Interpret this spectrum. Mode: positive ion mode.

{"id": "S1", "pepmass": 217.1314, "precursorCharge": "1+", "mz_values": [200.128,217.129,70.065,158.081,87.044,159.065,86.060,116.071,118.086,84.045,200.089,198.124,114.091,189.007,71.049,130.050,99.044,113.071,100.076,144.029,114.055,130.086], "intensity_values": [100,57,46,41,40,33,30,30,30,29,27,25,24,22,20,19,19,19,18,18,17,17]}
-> Fragments with one fitting formula: 158.081 C7H12NO3+, 130.086 C6H12NO2+, 130.050 C5H8NO3+, 118.086 C5H12NO2+, 116.071 C5H10NO2+, 114.091 C6H12NO+, 114.055 C5H8NO2+, 113.071 C5H9N2O+, 100.076 C5H10NO+, 86.060 C4H8NO+, 84.045 C4H6NO+, 71.049 C4H7O+, 70.065 C4H8N+. Often a marker: 84.045 (glutamate or glutamine fragment), 70.065 (proline immonium); isomers are possible. Observed at 0.3 min.

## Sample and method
Species: Homo sapiens
Instrument: Q Exactive
Study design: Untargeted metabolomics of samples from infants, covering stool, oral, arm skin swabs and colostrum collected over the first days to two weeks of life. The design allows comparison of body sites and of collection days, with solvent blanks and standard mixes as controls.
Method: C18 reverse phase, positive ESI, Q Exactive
Material: oral cavity swab
Time: day 7
Extract: ethanol-water (9:1)
